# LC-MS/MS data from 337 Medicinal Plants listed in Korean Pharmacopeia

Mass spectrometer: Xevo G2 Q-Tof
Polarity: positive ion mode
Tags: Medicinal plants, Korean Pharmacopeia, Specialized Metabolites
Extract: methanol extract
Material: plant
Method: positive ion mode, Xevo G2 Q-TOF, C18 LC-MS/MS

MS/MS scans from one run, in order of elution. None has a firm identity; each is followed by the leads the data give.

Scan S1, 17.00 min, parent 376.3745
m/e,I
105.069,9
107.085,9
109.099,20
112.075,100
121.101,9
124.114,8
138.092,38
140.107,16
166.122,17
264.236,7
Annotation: Small ions: 121.101 C9H13+, 105.069 C8H9+. Formula: undetermined. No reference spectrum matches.

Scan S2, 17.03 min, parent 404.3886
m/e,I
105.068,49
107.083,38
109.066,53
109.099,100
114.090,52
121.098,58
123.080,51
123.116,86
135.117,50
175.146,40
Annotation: Small ions: 135.117 C10H15+, 123.116 C9H15+, 109.066 C7H9O+. Formula: undetermined. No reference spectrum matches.

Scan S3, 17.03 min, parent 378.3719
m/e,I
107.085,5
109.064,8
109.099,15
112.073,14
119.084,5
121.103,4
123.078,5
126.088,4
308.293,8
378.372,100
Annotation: Small ions: 107.085 C8H11+. Formula: undetermined. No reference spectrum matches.

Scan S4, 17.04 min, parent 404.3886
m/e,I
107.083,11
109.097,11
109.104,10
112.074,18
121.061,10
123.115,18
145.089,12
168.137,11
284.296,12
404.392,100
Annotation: Formula candidates: C27H50NO+ 0.32. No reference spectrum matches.

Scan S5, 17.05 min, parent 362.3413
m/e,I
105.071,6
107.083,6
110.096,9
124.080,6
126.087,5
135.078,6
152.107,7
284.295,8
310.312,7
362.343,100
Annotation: Losses from the precursor: C6H6 to 284.295. Tentative composition C24H44NO+.

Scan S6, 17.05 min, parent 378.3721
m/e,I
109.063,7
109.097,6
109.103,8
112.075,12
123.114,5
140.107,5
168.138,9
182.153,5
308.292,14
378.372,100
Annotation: Small ions: 168.138 C10H18NO+. Formula candidates: C25H48NO+ 0.47. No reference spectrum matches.

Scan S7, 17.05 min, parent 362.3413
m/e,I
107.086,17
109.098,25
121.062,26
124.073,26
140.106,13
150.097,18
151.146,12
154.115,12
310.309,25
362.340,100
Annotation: Tentative composition C24H44NO+.

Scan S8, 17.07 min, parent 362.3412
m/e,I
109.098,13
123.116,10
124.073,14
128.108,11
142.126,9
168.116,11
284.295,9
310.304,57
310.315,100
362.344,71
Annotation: Small ions: 123.116 C9H15+. Formula: undetermined. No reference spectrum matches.

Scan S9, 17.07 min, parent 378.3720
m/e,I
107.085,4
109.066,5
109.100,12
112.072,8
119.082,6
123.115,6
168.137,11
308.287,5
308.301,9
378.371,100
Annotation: Small ions: 107.085 C8H11+. Formula: undetermined. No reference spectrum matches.

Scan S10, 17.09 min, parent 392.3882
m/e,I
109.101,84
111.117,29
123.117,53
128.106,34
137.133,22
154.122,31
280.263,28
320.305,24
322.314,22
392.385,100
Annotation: Small ions: 137.133 C10H17+, 123.117 C9H15+, 111.117 C8H15+, 109.101 C8H13+. Formula candidates: C26H50NO+ 0.71. The first would be C26H49NO as [M+H]+. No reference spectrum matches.

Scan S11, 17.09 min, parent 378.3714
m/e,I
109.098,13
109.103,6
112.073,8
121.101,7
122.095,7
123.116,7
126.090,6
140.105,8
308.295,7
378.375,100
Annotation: Small ions: 122.095 C8H12N+, 121.101 C9H13+. Formula: undetermined. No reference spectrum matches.

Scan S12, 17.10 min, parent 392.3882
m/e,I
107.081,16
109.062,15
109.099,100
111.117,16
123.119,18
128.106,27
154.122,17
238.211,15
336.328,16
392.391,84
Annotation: Small ions: 111.117 C8H15+. Formula candidates: C26H50NO+ 0.50. The first would be C26H49NO as [M+H]+. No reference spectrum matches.

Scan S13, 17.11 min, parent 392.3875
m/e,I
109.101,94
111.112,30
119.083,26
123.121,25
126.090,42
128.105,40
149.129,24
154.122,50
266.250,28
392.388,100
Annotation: Tentative composition C26H50NO+.

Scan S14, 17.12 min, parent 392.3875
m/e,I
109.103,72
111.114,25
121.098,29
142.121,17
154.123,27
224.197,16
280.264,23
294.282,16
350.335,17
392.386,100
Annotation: Formula: undetermined. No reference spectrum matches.

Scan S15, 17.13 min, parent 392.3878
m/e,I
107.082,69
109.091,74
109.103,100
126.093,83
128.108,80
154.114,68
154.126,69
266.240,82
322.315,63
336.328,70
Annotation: Formula: undetermined. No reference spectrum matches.

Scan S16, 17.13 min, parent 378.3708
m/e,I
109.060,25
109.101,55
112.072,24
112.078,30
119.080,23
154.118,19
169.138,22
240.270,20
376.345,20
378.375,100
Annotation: Small ions: 119.080 C4H11N2O2+, 109.101 C8H13+. Formula: undetermined. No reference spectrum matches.

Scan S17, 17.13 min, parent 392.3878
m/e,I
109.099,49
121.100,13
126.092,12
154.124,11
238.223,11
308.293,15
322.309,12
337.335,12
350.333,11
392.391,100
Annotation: Small ions: 126.092 C7H12NO+, 121.100 C9H13+. Formula candidates: C26H50NO+ 0.46. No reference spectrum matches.

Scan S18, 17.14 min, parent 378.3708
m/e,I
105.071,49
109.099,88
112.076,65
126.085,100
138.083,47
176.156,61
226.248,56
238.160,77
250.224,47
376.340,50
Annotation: Small ions: 112.076 C6H10NO+. Formula: undetermined. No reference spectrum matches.

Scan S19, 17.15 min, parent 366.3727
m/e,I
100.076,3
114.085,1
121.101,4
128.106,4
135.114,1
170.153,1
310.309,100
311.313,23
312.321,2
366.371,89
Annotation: Losses from the precursor: C4H8 to 310.309. A weak lead: FA 22:1 amide of ethylamine, C24H47NO, [M+H]+. (p = 0.61)

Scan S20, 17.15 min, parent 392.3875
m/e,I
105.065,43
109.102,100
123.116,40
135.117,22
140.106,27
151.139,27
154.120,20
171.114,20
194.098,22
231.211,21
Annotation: Tentative composition C26H50NO+. (p = 0.58)

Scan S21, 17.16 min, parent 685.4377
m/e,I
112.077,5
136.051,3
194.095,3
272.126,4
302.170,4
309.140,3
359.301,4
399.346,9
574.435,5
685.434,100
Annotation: Tentative composition C42H63NaO4P+. Another ion of the same compound would help confirm this.

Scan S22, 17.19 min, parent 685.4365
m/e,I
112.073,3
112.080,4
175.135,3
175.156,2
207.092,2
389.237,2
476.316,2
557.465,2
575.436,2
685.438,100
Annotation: Composition C42H63NaO4P+; not identified further. Another ion of the same compound would help confirm this.

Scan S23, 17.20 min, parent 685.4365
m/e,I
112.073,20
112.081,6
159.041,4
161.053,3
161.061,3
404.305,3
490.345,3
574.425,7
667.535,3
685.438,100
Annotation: Composition C42H63NaO4P+; not identified further. Another ion of the same compound would help confirm this.

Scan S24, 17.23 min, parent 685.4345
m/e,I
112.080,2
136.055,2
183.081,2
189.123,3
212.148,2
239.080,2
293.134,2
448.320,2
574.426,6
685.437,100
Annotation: Composition C42H63NaO4P+; not identified further. Another ion of the same compound would help confirm this.

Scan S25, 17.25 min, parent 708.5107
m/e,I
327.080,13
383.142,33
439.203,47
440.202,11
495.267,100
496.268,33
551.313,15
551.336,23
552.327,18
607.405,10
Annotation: Formula candidates: C37H75NO9P+ 0.19. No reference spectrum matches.

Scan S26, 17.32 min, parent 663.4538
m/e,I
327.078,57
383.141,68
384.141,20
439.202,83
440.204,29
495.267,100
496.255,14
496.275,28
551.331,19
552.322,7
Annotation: Formula: undetermined. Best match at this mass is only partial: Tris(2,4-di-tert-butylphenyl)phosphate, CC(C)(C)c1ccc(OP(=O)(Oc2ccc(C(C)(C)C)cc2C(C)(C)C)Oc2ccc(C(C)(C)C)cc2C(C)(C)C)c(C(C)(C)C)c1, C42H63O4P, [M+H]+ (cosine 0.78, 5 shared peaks).

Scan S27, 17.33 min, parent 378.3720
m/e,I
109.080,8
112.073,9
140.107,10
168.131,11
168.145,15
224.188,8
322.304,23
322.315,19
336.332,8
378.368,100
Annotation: Small ions: 140.107 C8H14NO+. Formula: undetermined. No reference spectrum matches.

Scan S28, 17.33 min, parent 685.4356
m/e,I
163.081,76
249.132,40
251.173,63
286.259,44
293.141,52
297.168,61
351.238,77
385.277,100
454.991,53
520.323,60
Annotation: Composition C42H63NaO4P+; not identified further. Another ion of the same compound would help confirm this.

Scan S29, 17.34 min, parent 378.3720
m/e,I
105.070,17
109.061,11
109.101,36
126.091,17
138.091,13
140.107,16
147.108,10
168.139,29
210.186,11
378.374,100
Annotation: Small ions: 109.101 C8H13+, 105.070 C8H9+. Formula: undetermined. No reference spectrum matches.

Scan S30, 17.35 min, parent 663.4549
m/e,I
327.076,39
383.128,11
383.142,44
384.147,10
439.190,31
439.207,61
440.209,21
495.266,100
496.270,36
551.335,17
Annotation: Formula candidates: C49H59O+ 0.11. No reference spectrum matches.
